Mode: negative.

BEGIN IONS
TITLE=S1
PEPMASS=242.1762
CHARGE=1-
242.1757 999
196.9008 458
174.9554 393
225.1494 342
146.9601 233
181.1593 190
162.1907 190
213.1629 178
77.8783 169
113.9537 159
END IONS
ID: Ion formula probably C13H24NO3-. The call may need more than this one scan. RT = 9.2 min Energy setting: 30.

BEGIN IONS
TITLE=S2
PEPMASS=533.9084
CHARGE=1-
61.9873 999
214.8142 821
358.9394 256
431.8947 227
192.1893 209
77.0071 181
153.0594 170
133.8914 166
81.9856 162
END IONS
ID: Likely inorganic or metal-containing ion. RT = 9.2 min Energy setting: 30.

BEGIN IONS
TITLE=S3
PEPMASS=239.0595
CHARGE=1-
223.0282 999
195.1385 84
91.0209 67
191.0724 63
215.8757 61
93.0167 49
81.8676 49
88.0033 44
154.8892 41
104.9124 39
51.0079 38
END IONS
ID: Ranked ion formulas (unconfirmed): C8H15O6S- 0.20. RT = 9.2 min Energy setting: 30.

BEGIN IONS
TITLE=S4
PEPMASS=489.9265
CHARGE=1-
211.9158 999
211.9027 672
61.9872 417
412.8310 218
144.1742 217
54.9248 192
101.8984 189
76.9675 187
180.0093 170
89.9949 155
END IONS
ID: Likely inorganic or metal-containing ion. RT = 9.2 min Energy setting: 30.

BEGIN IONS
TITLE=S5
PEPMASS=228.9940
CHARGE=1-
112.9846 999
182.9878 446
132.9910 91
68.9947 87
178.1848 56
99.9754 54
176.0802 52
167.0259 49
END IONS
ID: Composition C4H3F6O4-; not identified further. Class: Organooxygen compounds. This scan alone may not settle the call. RT = 9.2 min Energy setting: 30.
Peak assignments: 68.9947 CF3-; 112.9846 C2F3O2-; 132.9910 C2HF4O2- (loss of C2H2F2O2); 182.9878 C3HF6O2- (loss of CH2O2)

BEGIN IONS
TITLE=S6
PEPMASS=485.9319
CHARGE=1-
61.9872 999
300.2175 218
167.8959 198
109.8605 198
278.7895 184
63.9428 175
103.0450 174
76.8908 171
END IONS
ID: Likely inorganic or metal-containing ion. RT = 9.2 min Energy setting: 30.

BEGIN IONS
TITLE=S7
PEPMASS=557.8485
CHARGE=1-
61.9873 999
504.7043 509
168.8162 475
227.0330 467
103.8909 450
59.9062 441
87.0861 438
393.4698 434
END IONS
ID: Likely inorganic or metal-containing ion. RT = 9.2 min Energy setting: 30.

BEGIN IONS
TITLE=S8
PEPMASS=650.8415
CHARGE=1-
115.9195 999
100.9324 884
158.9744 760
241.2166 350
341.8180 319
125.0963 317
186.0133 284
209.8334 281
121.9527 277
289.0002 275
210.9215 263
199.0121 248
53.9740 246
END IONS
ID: Likely inorganic or metal-containing ion. RT = 9.3 min Energy setting: 30.

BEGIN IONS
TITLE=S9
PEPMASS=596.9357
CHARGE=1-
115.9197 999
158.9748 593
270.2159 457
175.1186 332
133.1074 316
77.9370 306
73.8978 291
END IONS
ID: Likely inorganic or metal-containing ion. RT = 9.3 min Energy setting: 30.

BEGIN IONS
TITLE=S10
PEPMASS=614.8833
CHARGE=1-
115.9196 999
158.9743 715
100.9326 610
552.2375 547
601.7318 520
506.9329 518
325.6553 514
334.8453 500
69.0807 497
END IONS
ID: Likely inorganic or metal-containing ion. RT = 9.3 min Energy setting: 30.

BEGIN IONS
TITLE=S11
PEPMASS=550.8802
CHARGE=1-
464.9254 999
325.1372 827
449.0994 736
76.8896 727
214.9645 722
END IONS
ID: Likely inorganic or metal-containing ion. RT = 9.3 min Energy setting: 30.

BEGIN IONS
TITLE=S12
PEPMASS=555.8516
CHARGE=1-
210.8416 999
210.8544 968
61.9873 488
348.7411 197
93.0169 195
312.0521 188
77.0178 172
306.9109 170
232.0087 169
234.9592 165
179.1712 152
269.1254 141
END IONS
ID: Likely inorganic or metal-containing ion. RT = 9.3 min Energy setting: 30.

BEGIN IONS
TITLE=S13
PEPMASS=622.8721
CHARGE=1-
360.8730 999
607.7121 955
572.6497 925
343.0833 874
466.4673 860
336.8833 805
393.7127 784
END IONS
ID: Likely inorganic or metal-containing ion. RT = 9.4 min Energy setting: 30.

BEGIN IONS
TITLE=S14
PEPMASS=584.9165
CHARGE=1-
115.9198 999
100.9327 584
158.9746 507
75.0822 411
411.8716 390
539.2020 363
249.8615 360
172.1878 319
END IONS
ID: Likely inorganic or metal-containing ion. RT = 9.4 min Energy setting: 30.

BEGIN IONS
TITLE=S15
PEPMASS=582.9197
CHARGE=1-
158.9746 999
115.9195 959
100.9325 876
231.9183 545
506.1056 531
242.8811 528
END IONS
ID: Likely inorganic or metal-containing ion. RT = 9.4 min Energy setting: 30.

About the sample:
Mass spectrometer: Thermo Q Exactive HF-X Orbitrap
Sample metadata: run type: pooled QC; method: reversed phase C30, polarity switching; material: Blood (plasma); chromatography: Reversed phase; Thermo Accucore C30 (150 x 2.1 mm, 2.6 µm); sample source: Plasma VLDL Fraction; sec fraction: QC Pool
Study: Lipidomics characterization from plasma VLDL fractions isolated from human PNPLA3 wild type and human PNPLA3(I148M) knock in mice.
